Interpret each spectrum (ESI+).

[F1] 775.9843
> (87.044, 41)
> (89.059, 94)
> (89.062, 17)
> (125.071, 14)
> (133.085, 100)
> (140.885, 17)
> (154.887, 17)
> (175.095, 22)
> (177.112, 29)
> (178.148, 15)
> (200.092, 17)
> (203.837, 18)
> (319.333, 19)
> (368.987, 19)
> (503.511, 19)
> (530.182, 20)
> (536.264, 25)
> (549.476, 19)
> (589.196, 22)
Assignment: Unknown. The spectrum may be mixed. tR 5.8 min. Energy setting: 35.

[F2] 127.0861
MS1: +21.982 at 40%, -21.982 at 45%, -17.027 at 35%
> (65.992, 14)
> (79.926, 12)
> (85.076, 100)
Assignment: Ion C6H11N2O+, likely [M+H]+ of C6H10N2O; structure open. Confidence 0.87. tR 5.6 min. Energy setting: 35.
Peak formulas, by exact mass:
85.076 = C4H9N2+ loss of C2H2O

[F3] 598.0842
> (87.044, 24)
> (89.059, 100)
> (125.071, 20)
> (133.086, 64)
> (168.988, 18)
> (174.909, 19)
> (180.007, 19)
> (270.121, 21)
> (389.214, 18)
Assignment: Not annotated. The spectrum may be mixed. tR 5.7 min. Energy setting: 35.

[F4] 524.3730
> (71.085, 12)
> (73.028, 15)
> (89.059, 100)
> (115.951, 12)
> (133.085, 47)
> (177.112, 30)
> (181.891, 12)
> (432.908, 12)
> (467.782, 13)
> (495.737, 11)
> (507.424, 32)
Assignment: Not annotated. The spectrum may be mixed. tR 5.7 min. Energy setting: 35.

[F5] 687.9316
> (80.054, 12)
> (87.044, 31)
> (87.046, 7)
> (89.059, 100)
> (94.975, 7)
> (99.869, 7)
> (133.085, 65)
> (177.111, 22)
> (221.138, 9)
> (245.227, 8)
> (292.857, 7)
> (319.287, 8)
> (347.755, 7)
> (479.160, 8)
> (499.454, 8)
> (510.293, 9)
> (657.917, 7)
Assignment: No confident match or formula. The spectrum may be mixed. tR 5.7 min. Energy setting: 35.

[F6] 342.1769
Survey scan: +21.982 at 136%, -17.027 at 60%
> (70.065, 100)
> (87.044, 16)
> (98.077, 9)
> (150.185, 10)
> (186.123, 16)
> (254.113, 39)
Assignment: No confident match or formula. tR 5.5 min. Energy setting: 35.

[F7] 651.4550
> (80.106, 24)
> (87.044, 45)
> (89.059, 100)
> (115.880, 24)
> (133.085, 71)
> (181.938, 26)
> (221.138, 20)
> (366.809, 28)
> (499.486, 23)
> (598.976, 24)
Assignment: No annotation. The spectrum may be mixed. tR 5.6 min. Energy setting: 35.

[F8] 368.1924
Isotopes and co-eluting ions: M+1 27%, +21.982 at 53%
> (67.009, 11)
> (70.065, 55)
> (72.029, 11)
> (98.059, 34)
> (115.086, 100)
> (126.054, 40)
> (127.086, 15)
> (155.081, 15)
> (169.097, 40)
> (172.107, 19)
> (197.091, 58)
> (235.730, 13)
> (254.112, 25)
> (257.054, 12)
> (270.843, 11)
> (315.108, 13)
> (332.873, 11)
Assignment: Ion C16H26N5O5+, likely [M+H]+ of C16H25N5O5; structure open. Confidence 0.78. tR 5.8 min. Energy setting: 35.
Possible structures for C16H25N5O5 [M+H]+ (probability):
CC(NC(=O)C1CCCN1C=O)C(=O)NCC(=O)N1CCCC1C(N)=O (in silico), p=20%
other, p=80%
Peak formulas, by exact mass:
70.065 = C4H8N+
98.059 = C5H8NO+
115.086 = C5H11N2O+
126.054 = C6H8NO2+
127.086 = C6H11N2O+
155.081 = C7H11N2O2+
169.097 = C8H13N2O2+
172.107 = C7H14N3O2+
197.091 = C9H13N2O3+
254.112 = C11H16N3O4+

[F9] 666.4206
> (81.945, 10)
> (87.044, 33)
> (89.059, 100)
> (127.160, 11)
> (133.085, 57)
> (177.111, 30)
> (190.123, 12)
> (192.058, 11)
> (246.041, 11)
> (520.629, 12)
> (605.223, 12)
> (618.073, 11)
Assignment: Not annotated. The spectrum may be mixed. tR 5.7 min. Energy setting: 35.

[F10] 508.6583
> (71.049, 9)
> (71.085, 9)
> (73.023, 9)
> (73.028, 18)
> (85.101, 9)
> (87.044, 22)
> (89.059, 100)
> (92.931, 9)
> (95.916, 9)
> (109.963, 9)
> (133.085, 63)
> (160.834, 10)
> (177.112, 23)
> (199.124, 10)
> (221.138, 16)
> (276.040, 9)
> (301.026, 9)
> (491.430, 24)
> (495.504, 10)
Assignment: Unknown. The spectrum may be mixed. tR 5.7 min. Energy setting: 35.

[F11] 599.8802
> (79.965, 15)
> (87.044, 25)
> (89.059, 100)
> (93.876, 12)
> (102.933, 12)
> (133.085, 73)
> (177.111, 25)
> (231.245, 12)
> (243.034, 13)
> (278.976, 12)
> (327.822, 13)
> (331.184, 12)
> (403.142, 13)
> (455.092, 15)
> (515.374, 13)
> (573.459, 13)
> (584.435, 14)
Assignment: Not annotated. The spectrum may be mixed. tR 5.6 min. Energy setting: 35.

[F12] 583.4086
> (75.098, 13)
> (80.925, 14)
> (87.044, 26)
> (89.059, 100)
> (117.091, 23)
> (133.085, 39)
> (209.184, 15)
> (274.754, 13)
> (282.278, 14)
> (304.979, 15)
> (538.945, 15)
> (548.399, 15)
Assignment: No annotation. The spectrum may be mixed. tR 5.6 min. Energy setting: 35.

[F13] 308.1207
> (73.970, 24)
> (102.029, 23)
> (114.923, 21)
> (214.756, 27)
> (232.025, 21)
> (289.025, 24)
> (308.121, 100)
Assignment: Ion formula probably C12H19N3NaO5+. This ion alone may not settle the call. tR 5.6 min. Energy setting: 35.

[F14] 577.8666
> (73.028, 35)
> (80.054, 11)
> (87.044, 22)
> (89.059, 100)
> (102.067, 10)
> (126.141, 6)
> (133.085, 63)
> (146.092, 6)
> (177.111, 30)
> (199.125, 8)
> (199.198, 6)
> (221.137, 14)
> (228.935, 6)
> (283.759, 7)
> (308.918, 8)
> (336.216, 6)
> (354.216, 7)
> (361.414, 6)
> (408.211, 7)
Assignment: Unassigned. The spectrum may be mixed. tR 5.7 min. Energy setting: 35.

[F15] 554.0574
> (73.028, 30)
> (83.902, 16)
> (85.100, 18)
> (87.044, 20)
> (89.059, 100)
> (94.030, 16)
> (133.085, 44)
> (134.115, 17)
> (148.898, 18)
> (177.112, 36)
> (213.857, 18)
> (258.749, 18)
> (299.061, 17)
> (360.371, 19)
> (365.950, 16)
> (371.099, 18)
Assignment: No annotation. The spectrum may be mixed. tR 5.6 min. Energy setting: 35.

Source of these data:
Sample origin: Homo sapiens
MS platform: Obitrap ID-X Tribrid
Study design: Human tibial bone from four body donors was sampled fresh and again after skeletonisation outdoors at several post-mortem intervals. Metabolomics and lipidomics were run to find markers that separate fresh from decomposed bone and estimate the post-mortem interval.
Decomposition stage: Fresh
Time: 2-10 days (fresh, pre-placement)
Clinical group: deceased body donor
Method: HILIC, positive ESI, metabolomics
Material: tibial bone
Study: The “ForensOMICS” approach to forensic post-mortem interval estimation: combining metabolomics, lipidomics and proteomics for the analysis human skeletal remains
